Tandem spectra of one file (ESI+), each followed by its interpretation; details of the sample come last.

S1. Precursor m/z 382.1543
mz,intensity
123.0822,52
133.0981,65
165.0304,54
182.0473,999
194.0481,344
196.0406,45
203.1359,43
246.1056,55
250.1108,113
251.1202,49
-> [M+H]+ of C16H23N5O4S, probably CSc1nc(NCC=C(C)C)c2ncn(C3OC(CO)C(O)C3O)c2n1. Retention time: 4.8 min.
Candidates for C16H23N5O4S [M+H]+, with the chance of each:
CSc1nc(NCC=C(C)C)c2ncn(C3OC(CO)C(O)C3O)c2n1 0.71
CSc1nc2c(NCC=C(C)C)ncnc2n1C1OC(CO)C(O)C1O 0.04
not listed 0.25
Peak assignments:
250.1108 C10H20NO4S+
246.1056 C13H16N3S+
194.0481 C6H12NO4S+
165.0304 C7H5N2O3+
133.0981 C5H13N2O2+

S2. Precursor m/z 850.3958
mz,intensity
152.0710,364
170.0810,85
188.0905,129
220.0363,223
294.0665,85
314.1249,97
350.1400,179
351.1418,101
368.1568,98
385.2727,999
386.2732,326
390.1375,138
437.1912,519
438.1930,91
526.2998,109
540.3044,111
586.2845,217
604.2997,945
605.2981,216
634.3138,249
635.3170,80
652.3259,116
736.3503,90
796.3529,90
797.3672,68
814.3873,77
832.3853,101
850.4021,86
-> Small ions: 152.0710 C8H10NO2+. Retention time: 6.1 min.

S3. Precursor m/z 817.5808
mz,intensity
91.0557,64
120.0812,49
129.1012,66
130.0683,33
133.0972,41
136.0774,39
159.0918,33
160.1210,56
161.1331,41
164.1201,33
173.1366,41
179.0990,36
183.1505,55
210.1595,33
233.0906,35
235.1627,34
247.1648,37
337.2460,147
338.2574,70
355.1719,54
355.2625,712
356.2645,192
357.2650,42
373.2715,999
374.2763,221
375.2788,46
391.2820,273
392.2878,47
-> Ion formula C48H81O10+; adduct and structure open. This scan alone may not settle the call. Retention time: 5.2 min.

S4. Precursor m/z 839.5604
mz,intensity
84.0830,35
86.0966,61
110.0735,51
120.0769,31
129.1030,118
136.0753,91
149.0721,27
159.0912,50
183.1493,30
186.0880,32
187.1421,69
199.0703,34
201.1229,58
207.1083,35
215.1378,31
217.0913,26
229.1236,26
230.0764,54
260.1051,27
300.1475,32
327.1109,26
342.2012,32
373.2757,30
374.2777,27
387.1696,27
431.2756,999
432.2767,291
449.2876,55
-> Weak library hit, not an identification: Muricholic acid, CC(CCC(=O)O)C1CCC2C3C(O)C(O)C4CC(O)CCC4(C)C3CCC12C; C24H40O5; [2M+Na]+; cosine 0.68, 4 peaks. Small ions: 129.1030 C6H13N2O+, 86.0966 C5H12N+. Retention time: 5.2 min.

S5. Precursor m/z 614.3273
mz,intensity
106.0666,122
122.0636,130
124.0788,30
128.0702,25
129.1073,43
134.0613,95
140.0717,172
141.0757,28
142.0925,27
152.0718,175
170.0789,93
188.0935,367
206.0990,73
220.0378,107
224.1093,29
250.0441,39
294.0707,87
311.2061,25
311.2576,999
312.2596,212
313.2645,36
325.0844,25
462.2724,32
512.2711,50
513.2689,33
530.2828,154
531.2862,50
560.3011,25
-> Tentative composition C27H53NO12P+. Retention time: 6.0 min.
Candidates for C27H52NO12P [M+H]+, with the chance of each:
CCCCCCC=CCCCCCCCC(=O)OCC(O)COP(=O)(O)OCCNCC1(O)OCC(O)C(O)C1O (in silico) 0.09
CCCCCCC=CCCCCCCCC(=O)OC(CO)COP(=O)(O)OCCNCC1(O)OCC(O)C(O)C1O (in silico) 0.04
not listed 0.87
Peak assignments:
311.2576 C19H35O3+
220.0378 C7H11NO5P+

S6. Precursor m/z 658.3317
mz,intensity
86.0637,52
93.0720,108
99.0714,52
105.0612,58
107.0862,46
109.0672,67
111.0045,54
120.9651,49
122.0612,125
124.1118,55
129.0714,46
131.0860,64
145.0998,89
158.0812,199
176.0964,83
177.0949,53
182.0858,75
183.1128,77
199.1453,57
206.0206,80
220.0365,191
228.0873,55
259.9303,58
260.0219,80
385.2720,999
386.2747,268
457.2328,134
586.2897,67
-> Small ions: 131.0860 C10H11+, 124.1118 C8H14N+. Retention time: 6.3 min.

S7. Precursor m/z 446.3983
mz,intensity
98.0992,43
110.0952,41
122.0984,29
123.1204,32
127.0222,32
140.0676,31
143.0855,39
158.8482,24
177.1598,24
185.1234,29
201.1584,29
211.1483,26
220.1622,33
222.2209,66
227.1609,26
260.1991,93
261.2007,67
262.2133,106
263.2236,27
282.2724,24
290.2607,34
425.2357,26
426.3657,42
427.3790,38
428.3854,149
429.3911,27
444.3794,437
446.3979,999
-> Tentative composition C29H52NO2+. This scan alone may not settle the call. Retention time: 5.0 min.

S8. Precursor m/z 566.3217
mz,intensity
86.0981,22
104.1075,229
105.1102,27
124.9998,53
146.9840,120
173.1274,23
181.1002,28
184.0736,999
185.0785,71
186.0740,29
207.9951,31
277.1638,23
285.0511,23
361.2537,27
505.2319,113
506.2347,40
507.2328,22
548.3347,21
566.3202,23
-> Tentative composition C28H50NNaO7P+. Another ion of the same compound would help confirm this. Retention time: 6.2 min.
Peak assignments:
566.3202 C28H50NNaO7P+ (precursor)
146.9840 C4H4O4P+
104.1075 C5H14NO+

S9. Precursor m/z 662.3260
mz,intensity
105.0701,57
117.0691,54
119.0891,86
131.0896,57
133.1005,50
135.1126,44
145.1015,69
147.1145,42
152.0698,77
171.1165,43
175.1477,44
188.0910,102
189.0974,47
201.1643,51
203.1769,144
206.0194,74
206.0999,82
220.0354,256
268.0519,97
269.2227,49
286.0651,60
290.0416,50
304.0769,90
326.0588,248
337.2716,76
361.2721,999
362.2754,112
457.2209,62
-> Tentative composition C29H54NNaO12P+. Another ion of the same compound would help confirm this. Retention time: 6.1 min.
Peak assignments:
337.2716 C19H38NaO3+
220.0354 C5H12NNaO5P+
206.0194 C4H10NNaO5P+
201.1643 C15H21+
188.0910 C8H14NO4+
175.1477 C13H19+
171.1165 C13H15+
152.0698 C8H10NO2+
145.1015 C11H13+
133.1005 C10H13+
117.0691 C9H9+
105.0701 C8H9+

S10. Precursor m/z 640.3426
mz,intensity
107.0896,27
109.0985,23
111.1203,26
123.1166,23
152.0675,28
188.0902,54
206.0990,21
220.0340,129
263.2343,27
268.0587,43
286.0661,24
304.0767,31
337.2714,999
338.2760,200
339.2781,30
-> Ion formula C29H55NO12P+; adduct and structure open. This scan alone may not settle the call. Retention time: 6.1 min.

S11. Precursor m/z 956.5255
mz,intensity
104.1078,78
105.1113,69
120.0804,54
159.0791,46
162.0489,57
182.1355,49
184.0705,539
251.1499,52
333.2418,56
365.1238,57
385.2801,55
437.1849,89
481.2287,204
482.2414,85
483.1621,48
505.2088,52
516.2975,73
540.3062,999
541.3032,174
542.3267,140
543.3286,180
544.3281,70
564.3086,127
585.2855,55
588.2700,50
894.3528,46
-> Small ions: 120.0804 C8H10N+, 104.1078 C5H14NO+. Retention time: 6.1 min.

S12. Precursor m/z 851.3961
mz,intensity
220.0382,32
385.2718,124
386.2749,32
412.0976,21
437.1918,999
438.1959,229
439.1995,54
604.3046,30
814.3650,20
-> Tentative composition C48H60NaO12+. Retention time: 6.0 min.

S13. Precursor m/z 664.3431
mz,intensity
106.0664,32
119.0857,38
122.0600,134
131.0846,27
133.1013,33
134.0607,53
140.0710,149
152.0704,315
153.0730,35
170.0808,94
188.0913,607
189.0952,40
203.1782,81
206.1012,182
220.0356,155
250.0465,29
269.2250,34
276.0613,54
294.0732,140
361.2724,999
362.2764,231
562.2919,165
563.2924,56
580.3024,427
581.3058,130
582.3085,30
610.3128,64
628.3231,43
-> Likely formula C31H54NO12P ([M+H]+, ion C31H55NO12P+). Retention time: 6.2 min.
Candidates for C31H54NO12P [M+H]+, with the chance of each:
CCCCCC=CCC=CCC=CCC=CCCCC(=O)OC(CO)COP(=O)(O)OCCNCC1(O)OCC(O)C(O)C1O (in silico) 0.13
CCCCCC=CCC=CCC=CCC=CCCCC(=O)OCC(O)COP(=O)(O)OCCNCC1(O)OCC(O)C(O)C1O (in silico) 0.06
not listed 0.81
Peak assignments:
628.3231 C31H51NO10P+ (2 H2O lost)
610.3128 C31H49NO9P+ (3 H2O lost)
580.3024 C30H47NO8P+ (CH8O4 lost)
562.2919 C30H45NO7P+
361.2724 C23H37O3+
294.0732 C10H17NO7P+
188.0913 C8H14NO4+
170.0808 C8H12NO3+
152.0704 C8H10NO2+
140.0710 C7H10NO2+
134.0607 C8H8NO+
122.0600 C7H8NO+

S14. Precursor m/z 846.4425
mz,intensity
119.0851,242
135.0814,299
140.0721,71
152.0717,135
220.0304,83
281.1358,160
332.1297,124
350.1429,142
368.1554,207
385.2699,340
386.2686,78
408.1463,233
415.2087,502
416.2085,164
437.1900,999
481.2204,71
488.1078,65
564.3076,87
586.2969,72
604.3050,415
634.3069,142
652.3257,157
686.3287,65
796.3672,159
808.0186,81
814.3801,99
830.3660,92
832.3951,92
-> Tentative composition C48H64NO12+. Another ion of the same compound would help confirm this. Retention time: 6.0 min.
Peak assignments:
652.3257 C40H46NO7+
604.3050 C36H44O8+•
481.2204 C28H33O7+
437.1900 C33H25O+
416.2085 C23H30NO6+
408.1463 C23H22NO6+
386.2686 C24H36NO3+
368.1554 C14H26NO10+
350.1429 C14H24NO9+
332.1297 C21H18NO3+
220.0304 C3H10NO10+
152.0717 C8H10NO2+
135.0814 C9H11O+
119.0851 C9H11+

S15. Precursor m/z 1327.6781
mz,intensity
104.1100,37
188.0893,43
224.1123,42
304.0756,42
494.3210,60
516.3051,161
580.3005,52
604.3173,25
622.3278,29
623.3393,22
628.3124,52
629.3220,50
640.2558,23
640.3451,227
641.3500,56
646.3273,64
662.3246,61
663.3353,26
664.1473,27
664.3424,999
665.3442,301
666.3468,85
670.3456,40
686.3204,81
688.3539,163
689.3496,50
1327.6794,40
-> Tentative composition C62H109N2O24P2+. Another ion of the same compound would help confirm this. Some main peaks are unassigned, so the spectrum may be mixed. Retention time: 6.2 min.

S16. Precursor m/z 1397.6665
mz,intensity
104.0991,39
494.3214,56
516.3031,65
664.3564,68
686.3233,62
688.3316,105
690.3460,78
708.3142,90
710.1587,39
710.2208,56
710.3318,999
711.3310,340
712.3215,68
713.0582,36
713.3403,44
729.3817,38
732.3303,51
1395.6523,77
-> Tentative composition C66H108N2NaO24P2+. Another ion of the same compound would help confirm this. Some main peaks are unassigned, so the spectrum may be mixed. Retention time: 6.2 min.

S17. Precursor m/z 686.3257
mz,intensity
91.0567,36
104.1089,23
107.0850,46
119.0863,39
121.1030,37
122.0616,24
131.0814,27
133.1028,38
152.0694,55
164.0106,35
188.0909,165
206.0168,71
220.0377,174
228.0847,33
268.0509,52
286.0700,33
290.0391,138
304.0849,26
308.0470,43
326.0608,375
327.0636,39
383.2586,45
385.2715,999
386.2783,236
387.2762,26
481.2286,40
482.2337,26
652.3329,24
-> Likely formula C31H54NO12P ([M+Na]+, ion C31H54NNaO12P+). Another ion of the same compound would help confirm this. Retention time: 6.1 min.
Peak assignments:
386.2783 C19H42NNaO3P+
383.2586 C25H35O3+
290.0391 C8H14NNaO7P+
188.0909 C8H14NO4+
107.0850 C8H11+

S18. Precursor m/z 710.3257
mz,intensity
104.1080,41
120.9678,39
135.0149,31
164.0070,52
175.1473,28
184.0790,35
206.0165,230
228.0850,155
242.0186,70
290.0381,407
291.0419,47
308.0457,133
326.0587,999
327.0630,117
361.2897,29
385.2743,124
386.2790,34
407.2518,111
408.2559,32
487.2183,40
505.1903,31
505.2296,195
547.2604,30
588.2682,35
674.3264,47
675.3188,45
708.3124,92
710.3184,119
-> Likely formula C33H54NO12P ([M+Na]+, ion C33H54NNaO12P+). Another ion of the same compound would help confirm this. Retention time: 6.2 min.
Peak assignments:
385.2743 C25H37O3+
242.0186 C7H10NNaO5P+
228.0850 C8H15NNaO5+
104.1080 C5H14NO+

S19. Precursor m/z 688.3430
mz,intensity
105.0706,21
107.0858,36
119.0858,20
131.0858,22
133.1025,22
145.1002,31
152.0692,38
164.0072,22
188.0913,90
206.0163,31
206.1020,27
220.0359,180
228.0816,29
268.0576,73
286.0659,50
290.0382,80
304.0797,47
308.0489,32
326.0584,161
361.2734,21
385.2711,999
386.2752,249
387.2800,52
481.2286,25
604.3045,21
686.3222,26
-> Tentative composition C33H55NO12P+. Retention time: 6.1 min.
Candidates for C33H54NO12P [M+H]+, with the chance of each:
CCC=CCC=CCC=CCC=CCC=CCC=CCCC(=O)OC(CO)COP(=O)(O)OCCNCC1(O)OCC(O)C(O)C1O 0.33
CCC=CCC=CCC=CCC=CCC=CCC=CCCC(=O)OCC(O)COP(=O)(O)OCCNCC1(O)OCC(O)C(O)C1O 0.14
not listed 0.53
Peak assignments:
385.2711 C18H42O6P+
304.0797 C8H19NO9P+
268.0576 C8H15NO7P+
220.0359 C7H11NO5P+
188.0913 C8H14NO4+

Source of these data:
Species: Mus musculus
Mass spectrometer: maXis 4G
Sample: material: liver; treatment: glycocholic acid gavage; extract: methanol-water (7:3)
Project: Bile acids gavage experiment
